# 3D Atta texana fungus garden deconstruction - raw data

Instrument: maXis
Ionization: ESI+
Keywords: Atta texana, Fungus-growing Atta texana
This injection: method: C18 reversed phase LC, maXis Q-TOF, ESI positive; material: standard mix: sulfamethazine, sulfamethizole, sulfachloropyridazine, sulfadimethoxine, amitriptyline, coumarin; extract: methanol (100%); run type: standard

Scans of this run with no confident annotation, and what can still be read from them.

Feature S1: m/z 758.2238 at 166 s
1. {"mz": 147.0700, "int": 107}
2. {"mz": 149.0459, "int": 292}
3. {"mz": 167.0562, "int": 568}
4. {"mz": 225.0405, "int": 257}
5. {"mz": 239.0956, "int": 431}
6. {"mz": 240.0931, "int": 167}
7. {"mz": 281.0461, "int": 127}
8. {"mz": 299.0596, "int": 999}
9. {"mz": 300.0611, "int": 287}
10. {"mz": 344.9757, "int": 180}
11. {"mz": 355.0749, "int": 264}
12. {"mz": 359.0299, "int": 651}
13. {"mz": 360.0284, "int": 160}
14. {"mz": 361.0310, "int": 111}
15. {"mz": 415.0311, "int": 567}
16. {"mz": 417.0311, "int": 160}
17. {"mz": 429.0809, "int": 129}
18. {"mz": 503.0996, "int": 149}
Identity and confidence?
Reads as siloxane background ion. This scan alone may not settle the call.

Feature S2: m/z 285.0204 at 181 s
1. {"mz": 108.0439, "int": 288} <C6H6NO+>
2. {"mz": 109.0485, "int": 58}
3. {"mz": 110.0635, "int": 111}
4. {"mz": 120.9839, "int": 65}
5. {"mz": 125.0913, "int": 54}
6. {"mz": 132.0198, "int": 61}
7. {"mz": 148.1100, "int": 55}
8. {"mz": 149.0916, "int": 65}
9. {"mz": 156.0110, "int": 999} <C6H6NO2S+>
10. {"mz": 157.0230, "int": 118}
11. {"mz": 167.0231, "int": 54}
12. {"mz": 193.1890, "int": 48}
13. {"mz": 195.0183, "int": 63}
14. {"mz": 221.0375, "int": 57} <C10H9N2O2S+ (loss of HClN2)>
15. {"mz": 229.2019, "int": 54}
16. {"mz": 264.1292, "int": 56}
17. {"mz": 283.1694, "int": 46}
18. {"mz": 285.0225, "int": 75} <C10H10ClN4O2S+ (precursor)>
Which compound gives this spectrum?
[M+H]+ of C10H9ClN4O2S; best candidate, uncertain: Sulfaclozine, Nc1ccc(S(=O)(=O)Nc2cncc(Cl)n2)cc1. Class: Benzene and substituted derivatives.
Ranked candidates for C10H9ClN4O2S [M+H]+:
  Sulfaclozine, Nc1ccc(S(=O)(=O)Nc2cncc(Cl)n2)cc1, p=0.56
  Sulfachloropyridazine, Nc1ccc(S(=O)(=O)Nc2ccc(Cl)nn2)cc1, p=0.39
  not listed, p=0.05

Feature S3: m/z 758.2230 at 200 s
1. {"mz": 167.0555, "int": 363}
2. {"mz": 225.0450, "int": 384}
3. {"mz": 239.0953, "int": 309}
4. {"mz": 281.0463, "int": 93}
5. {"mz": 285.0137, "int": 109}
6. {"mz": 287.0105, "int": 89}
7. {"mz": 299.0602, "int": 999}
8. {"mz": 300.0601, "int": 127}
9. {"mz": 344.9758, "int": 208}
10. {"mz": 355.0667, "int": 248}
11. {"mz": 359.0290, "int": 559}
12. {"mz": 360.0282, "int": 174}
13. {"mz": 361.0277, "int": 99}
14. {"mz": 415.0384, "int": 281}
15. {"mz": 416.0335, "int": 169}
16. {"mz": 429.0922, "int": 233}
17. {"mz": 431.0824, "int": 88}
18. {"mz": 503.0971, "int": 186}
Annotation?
Reads as siloxane background ion.

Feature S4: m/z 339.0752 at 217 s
1. {"mz": 120.0434, "int": 173} <C7H6NO+>
2. {"mz": 121.0451, "int": 111}
3. {"mz": 125.0597, "int": 123} <C7H9O2+>
4. {"mz": 136.0398, "int": 199} <C7H6NO2+>
5. {"mz": 141.0512, "int": 119} <C2H9N2O5+>
6. {"mz": 148.0499, "int": 294} <C7H6N3O+>
7. {"mz": 154.0621, "int": 658} <C8H10O3+•>
8. {"mz": 155.0660, "int": 585}
9. {"mz": 156.0746, "int": 999}
10. {"mz": 157.0441, "int": 106}
11. {"mz": 162.0655, "int": 138} <C8H8N3O+>
12. {"mz": 173.0538, "int": 104}
13. {"mz": 184.0070, "int": 481} <C7H6NO3S+>
14. {"mz": 201.0560, "int": 164} <C7H11N3O2S+•>
15. {"mz": 218.0233, "int": 226} <C6H8N3O4S+>
16. {"mz": 273.0981, "int": 309} <C13H13N4O3+ (loss of H2O2S)>
17. {"mz": 274.0969, "int": 107}
18. {"mz": 339.0750, "int": 440} <C13H15N4O5S+ (precursor)>
Which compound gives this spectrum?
Likely formula C13H14N4O5S ([M+H]+, ion C13H15N4O5S+). Class: Benzene and substituted derivatives.
Ranked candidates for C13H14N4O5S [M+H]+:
  COc1cc(NS(=O)(=O)c2ccc(NC=O)cc2)nc(OC)n1, p=0.49
  COc1cc(OC)nc(NS(=O)(=O)c2ccc(NC=O)cc2)n1 (in silico), p=0.06
  not listed, p=0.45

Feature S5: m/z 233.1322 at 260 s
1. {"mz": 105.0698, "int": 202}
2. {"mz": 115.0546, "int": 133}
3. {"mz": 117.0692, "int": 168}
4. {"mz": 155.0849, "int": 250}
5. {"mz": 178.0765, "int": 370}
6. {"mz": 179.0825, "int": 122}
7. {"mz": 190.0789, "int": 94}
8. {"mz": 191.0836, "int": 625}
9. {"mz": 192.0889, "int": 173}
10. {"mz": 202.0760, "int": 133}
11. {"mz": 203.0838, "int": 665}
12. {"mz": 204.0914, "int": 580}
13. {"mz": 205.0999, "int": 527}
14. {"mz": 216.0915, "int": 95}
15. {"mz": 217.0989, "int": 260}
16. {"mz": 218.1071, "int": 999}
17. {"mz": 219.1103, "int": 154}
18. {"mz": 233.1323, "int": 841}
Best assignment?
Tentative composition C18H17+. This spectrum alone may not be enough to confirm it.

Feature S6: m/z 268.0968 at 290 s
1. {"mz": 129.0714, "int": 28}
2. {"mz": 136.0637, "int": 24}
3. {"mz": 142.0771, "int": 31}
4. {"mz": 148.0930, "int": 25}
5. {"mz": 167.0741, "int": 24}
6. {"mz": 167.1159, "int": 23}
7. {"mz": 178.0755, "int": 29}
8. {"mz": 182.0929, "int": 26}
9. {"mz": 183.1089, "int": 25}
10. {"mz": 184.1111, "int": 609} <C13H14N+ (loss of C3O3)>
11. {"mz": 193.1232, "int": 27}
12. {"mz": 196.1072, "int": 29}
13. {"mz": 203.0567, "int": 29}
14. {"mz": 208.0640, "int": 40}
15. {"mz": 212.1067, "int": 693} <C14H14NO+ (loss of C2O2)>
16. {"mz": 213.1161, "int": 97}
17. {"mz": 214.1155, "int": 46}
18. {"mz": 268.0972, "int": 999} <C16H14NO3+ (precursor)>
What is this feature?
Tentative composition C16H14NO3+. This scan alone may not settle the call.
Ranked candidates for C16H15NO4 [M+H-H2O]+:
  Coumarin 343, O=C(O)c1cc2cc3c4c(c2oc1=O)CCCN4CCC3, p=0.30
  not listed, p=0.70

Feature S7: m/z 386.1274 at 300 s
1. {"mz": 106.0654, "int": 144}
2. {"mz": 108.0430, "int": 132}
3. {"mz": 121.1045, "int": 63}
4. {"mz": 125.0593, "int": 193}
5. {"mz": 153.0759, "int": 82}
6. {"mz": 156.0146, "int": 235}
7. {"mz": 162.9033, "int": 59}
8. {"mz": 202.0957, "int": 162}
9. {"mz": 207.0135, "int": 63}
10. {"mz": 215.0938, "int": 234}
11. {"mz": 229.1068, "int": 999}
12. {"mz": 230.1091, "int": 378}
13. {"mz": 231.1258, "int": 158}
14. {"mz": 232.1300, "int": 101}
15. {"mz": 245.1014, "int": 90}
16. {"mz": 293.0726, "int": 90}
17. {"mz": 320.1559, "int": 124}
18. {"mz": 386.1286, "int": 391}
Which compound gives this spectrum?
Tentative composition C18H20N5O3S+.

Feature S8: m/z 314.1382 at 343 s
1. {"mz": 125.0682, "int": 86}
2. {"mz": 133.0159, "int": 66}
3. {"mz": 138.0550, "int": 69} <C7H8NO2+>
4. {"mz": 149.0585, "int": 75}
5. {"mz": 167.0237, "int": 60}
6. {"mz": 174.0839, "int": 71}
7. {"mz": 212.1069, "int": 154} <C14H14NO+>
8. {"mz": 213.1115, "int": 71}
9. {"mz": 224.0967, "int": 76}
10. {"mz": 225.0433, "int": 97}
11. {"mz": 229.0345, "int": 57}
12. {"mz": 245.0243, "int": 84}
13. {"mz": 268.0967, "int": 999} <C16H14NO3+ (loss of C2H6O)>
14. {"mz": 269.0965, "int": 95}
15. {"mz": 286.1087, "int": 293}
16. {"mz": 287.1049, "int": 96}
17. {"mz": 295.2102, "int": 52}
Which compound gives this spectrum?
Likely Coumarin 314, CCOC(=O)c1cc2cc3c4c(c2oc1=O)CCCN4CCC3 (C18H19NO4, [M+H]+). This scan alone may not settle the call.
Ranked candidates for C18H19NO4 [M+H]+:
  Coumarin 314, CCOC(=O)c1cc2cc3c4c(c2oc1=O)CCCN4CCC3, p=0.74
  not listed, p=0.26

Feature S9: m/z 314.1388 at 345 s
1. {"mz": 99.0658, "int": 52}
2. {"mz": 131.9763, "int": 40}
3. {"mz": 184.0084, "int": 42}
4. {"mz": 184.1103, "int": 112}
5. {"mz": 212.1073, "int": 81} <C14H14NO+>
6. {"mz": 215.0736, "int": 37}
7. {"mz": 219.0444, "int": 47}
8. {"mz": 225.0460, "int": 94}
9. {"mz": 240.0974, "int": 37}
10. {"mz": 256.8806, "int": 46}
11. {"mz": 263.0705, "int": 37}
12. {"mz": 268.0979, "int": 999} <C16H14NO3+ (loss of C2H6O)>
13. {"mz": 269.1001, "int": 152}
14. {"mz": 271.1225, "int": 36}
15. {"mz": 285.1017, "int": 41}
16. {"mz": 286.1108, "int": 163}
17. {"mz": 300.0621, "int": 39}
18. {"mz": 312.3343, "int": 37}
Identity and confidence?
Likely Coumarin 314, CCOC(=O)c1cc2cc3c4c(c2oc1=O)CCCN4CCC3 (C18H19NO4, [M+H]+). This scan alone may not settle the call.
Ranked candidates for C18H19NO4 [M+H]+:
  Coumarin 314, CCOC(=O)c1cc2cc3c4c(c2oc1=O)CCCN4CCC3, p=0.74
  not listed, p=0.26

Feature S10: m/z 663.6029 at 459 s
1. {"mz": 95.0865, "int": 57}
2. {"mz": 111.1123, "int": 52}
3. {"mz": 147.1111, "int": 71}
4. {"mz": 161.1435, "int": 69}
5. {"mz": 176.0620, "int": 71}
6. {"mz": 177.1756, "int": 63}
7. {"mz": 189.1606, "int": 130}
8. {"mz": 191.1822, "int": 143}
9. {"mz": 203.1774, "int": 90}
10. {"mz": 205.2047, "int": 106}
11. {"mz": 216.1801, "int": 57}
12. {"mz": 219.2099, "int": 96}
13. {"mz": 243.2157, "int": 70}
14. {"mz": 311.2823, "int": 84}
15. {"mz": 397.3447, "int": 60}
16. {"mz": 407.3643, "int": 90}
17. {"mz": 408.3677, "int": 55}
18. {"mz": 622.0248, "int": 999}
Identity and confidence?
Tentative composition C46H79O2+. This scan alone may not settle the call. Much of the strong signal is not assigned to this ion.

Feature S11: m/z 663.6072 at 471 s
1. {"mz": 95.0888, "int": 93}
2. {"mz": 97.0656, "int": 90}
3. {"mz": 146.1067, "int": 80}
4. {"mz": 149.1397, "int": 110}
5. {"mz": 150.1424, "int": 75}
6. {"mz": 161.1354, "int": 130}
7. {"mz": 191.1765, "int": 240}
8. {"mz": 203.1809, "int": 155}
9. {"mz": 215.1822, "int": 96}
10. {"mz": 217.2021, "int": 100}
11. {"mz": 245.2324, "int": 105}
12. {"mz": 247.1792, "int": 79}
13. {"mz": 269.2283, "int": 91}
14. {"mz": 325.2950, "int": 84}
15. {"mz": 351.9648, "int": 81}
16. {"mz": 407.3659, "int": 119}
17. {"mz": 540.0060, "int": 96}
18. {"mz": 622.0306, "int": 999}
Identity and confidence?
Ion formula C46H79O2+; adduct and structure open. This scan alone may not settle the call. Much of the strong signal is not assigned to this ion.

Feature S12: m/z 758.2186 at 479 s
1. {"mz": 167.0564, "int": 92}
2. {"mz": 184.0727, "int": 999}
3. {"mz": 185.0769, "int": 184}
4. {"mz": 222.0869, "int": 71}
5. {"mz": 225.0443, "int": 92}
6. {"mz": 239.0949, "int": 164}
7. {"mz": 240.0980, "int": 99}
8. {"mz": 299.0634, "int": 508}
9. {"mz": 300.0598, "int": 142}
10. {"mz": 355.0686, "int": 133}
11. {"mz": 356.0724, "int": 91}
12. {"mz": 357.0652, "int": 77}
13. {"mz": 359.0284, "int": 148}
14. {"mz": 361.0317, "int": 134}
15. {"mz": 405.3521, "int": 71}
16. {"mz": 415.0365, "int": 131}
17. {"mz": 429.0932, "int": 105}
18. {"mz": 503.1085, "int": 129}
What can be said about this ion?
Reads as siloxane background ion.

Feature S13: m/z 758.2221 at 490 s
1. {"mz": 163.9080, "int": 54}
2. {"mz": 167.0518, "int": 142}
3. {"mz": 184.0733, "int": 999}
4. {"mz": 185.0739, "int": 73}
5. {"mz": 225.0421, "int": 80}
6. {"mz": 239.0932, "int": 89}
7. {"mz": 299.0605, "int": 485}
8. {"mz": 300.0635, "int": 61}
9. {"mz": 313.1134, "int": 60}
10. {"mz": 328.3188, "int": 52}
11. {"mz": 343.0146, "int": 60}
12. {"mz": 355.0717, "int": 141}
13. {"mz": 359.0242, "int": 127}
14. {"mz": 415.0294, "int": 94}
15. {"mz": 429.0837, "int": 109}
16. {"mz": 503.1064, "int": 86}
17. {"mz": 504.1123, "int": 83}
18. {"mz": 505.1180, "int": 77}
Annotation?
Reads as siloxane background ion.

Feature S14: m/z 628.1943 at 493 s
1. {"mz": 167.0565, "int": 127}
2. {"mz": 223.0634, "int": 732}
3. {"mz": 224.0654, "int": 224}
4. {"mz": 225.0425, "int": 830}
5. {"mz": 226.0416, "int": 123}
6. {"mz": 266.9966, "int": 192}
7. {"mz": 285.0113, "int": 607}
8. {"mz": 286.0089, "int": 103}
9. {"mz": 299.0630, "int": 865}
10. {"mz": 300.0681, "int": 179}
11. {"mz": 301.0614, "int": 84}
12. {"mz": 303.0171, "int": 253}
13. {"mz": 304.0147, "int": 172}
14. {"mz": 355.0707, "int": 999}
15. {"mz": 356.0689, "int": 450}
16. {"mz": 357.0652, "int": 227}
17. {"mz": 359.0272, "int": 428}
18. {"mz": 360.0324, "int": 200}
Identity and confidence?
Reads as siloxane background ion.

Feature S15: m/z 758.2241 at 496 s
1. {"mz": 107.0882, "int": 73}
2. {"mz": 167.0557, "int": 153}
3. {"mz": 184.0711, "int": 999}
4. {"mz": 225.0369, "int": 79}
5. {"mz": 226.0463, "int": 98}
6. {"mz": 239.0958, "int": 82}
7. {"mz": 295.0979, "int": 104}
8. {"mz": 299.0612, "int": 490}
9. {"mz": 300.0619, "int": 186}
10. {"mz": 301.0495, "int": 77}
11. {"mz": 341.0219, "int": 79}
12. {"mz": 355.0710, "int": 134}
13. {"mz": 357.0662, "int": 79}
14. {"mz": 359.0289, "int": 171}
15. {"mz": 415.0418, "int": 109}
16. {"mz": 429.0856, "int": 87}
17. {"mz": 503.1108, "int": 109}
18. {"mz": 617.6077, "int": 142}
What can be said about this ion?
Reads as siloxane background ion. This scan alone may not settle the call.

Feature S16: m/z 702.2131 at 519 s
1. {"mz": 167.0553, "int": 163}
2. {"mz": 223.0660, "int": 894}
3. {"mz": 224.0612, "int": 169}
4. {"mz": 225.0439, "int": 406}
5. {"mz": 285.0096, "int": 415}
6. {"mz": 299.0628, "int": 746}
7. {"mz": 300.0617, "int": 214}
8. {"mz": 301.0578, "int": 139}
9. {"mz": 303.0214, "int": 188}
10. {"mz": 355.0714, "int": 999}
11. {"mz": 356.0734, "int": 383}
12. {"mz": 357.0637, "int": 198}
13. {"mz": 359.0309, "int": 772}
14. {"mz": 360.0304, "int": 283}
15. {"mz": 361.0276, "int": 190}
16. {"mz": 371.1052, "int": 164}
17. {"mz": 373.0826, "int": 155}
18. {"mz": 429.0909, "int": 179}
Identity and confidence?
Reads as siloxane background ion.

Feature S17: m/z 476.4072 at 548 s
1. {"mz": 107.0913, "int": 77}
2. {"mz": 119.0868, "int": 83}
3. {"mz": 128.0648, "int": 95}
4. {"mz": 147.1196, "int": 65}
5. {"mz": 151.0782, "int": 151}
6. {"mz": 165.0534, "int": 192}
7. {"mz": 165.0902, "int": 97} <C10H13O2+>
8. {"mz": 167.0706, "int": 999} <C9H11O3+>
9. {"mz": 169.1592, "int": 74} <C11H21O+>
10. {"mz": 171.0641, "int": 66}
11. {"mz": 179.0685, "int": 166}
12. {"mz": 189.0945, "int": 82}
13. {"mz": 193.0917, "int": 115}
14. {"mz": 207.0969, "int": 111}
15. {"mz": 220.1435, "int": 67}
16. {"mz": 263.2101, "int": 66}
17. {"mz": 431.3531, "int": 174} <C28H47O3+ (loss of C2H7N)>
18. {"mz": 432.3553, "int": 176}
What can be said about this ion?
Tentative composition C30H54NO3+. This scan alone may not settle the call.

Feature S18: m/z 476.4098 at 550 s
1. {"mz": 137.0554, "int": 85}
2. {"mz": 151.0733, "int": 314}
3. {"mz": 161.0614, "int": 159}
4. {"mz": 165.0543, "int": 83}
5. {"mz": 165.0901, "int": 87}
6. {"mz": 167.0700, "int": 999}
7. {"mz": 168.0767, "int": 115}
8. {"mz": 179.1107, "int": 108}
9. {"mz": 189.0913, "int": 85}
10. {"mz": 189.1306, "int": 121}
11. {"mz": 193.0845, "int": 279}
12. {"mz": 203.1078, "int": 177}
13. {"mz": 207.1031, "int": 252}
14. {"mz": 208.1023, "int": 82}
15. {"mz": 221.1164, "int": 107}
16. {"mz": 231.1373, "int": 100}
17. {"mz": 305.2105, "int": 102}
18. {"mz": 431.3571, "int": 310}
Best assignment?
Tentative composition C30H54NO3+. This scan alone may not settle the call.

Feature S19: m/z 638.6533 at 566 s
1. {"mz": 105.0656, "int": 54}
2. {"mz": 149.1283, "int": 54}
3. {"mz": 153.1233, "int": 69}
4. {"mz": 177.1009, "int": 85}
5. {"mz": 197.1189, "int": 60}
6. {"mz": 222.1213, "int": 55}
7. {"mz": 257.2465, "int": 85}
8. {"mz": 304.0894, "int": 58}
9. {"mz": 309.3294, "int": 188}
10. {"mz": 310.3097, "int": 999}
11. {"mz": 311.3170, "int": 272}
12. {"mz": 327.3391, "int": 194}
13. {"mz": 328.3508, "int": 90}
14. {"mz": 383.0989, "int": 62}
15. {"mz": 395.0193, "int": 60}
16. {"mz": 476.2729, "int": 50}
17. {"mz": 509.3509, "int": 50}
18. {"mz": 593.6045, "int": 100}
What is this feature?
Low-mass fragments fit 149.1283 C6H17N2O2+, 105.0656 C3H9N2O2+.

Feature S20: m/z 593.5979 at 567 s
1. {"mz": 147.1210, "int": 34}
2. {"mz": 151.1485, "int": 31}
3. {"mz": 180.1776, "int": 43}
4. {"mz": 184.8804, "int": 34}
5. {"mz": 281.0540, "int": 46}
6. {"mz": 281.2898, "int": 29}
7. {"mz": 282.2784, "int": 47} <C18H36NO+>
8. {"mz": 284.8159, "int": 27}
9. {"mz": 309.3234, "int": 89}
10. {"mz": 310.3090, "int": 999} <C20H40NO+>
11. {"mz": 311.3141, "int": 268}
12. {"mz": 323.1894, "int": 30}
13. {"mz": 327.3341, "int": 187}
14. {"mz": 328.3363, "int": 39}
15. {"mz": 338.3528, "int": 31}
16. {"mz": 369.1186, "int": 34}
17. {"mz": 386.9534, "int": 36}
18. {"mz": 593.5979, "int": 40} <C38H77N2O2+ (precursor)>
Which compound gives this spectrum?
Tentative composition C38H77N2O2+. This scan alone may not settle the call.
Ranked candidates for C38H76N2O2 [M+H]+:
  CCCCCCCCCCCCCCCCCC(=O)NCCNC(=O)CCCCCCCCCCCCCCCCC, p=0.30
  CC(C)CCCCCCCCCCCCCCC(=O)NCCNC(=O)CCCCCCCCCCCCCCC(C)C, p=0.06
  not listed, p=0.64

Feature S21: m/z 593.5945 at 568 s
1. {"mz": 163.1124, "int": 33}
2. {"mz": 194.1196, "int": 33}
3. {"mz": 205.9808, "int": 26}
4. {"mz": 217.0883, "int": 25}
5. {"mz": 243.1124, "int": 29}
6. {"mz": 279.0993, "int": 29}
7. {"mz": 309.3243, "int": 133}
8. {"mz": 310.3091, "int": 999} <C20H40NO+>
9. {"mz": 311.3155, "int": 310}
10. {"mz": 312.3194, "int": 43}
11. {"mz": 323.1511, "int": 25}
12. {"mz": 327.3379, "int": 232} <C20H43N2O+>
13. {"mz": 328.3299, "int": 27}
14. {"mz": 357.1212, "int": 39}
15. {"mz": 429.3231, "int": 35}
16. {"mz": 515.2477, "int": 35}
What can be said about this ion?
Tentative composition C38H77N2O2+. This scan alone may not settle the call.
Ranked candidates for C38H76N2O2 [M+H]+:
  CCCCCCCCCCCCCCCCCC(=O)NCCNC(=O)CCCCCCCCCCCCCCCCC, p=0.26
  CC(C)CCCCCCCCCCCCCCC(=O)NCCNC(=O)CCCCCCCCCCCCCCC(C)C, p=0.05
  not listed, p=0.69

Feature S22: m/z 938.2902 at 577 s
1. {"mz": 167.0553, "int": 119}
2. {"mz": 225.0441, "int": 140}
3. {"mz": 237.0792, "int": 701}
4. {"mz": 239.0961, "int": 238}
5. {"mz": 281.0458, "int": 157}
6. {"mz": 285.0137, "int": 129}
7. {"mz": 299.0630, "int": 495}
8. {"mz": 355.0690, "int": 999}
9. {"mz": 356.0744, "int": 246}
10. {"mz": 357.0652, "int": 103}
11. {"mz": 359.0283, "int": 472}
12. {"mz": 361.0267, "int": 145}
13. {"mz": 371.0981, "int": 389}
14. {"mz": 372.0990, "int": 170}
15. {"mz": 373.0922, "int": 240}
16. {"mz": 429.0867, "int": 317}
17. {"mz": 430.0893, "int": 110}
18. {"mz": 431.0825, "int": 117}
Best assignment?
Reads as siloxane background ion.

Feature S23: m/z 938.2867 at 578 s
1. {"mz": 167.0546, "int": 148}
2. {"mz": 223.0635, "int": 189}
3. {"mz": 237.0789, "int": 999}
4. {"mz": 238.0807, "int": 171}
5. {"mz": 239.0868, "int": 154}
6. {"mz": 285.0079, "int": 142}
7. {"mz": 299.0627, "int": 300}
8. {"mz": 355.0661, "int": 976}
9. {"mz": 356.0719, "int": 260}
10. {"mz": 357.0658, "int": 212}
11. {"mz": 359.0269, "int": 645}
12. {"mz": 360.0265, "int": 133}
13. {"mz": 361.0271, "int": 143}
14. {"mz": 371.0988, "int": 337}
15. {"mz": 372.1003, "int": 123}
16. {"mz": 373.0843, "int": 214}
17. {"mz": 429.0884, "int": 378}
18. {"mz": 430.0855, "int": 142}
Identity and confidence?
Reads as siloxane background ion.

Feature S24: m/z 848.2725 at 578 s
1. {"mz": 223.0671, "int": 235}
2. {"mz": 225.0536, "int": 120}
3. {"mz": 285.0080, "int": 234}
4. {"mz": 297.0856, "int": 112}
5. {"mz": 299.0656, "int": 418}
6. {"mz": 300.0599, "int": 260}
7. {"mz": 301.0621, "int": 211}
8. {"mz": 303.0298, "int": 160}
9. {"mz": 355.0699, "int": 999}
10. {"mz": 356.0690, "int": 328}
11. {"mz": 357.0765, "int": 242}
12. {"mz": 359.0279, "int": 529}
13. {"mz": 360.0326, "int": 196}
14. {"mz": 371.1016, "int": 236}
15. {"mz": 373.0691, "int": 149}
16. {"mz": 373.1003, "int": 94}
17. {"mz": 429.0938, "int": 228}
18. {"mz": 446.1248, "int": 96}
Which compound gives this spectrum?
Reads as siloxane background ion.

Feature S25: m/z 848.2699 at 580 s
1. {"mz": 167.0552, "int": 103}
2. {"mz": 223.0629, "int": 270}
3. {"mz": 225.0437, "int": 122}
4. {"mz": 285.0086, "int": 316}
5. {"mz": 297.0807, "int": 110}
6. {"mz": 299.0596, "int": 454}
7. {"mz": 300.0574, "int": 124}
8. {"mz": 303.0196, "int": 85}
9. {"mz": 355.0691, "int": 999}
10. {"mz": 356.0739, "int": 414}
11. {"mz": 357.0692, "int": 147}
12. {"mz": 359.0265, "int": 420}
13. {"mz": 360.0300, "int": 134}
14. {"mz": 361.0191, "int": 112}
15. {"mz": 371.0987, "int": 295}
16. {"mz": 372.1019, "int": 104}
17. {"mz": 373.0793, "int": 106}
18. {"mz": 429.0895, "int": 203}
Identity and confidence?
Reads as siloxane background ion.
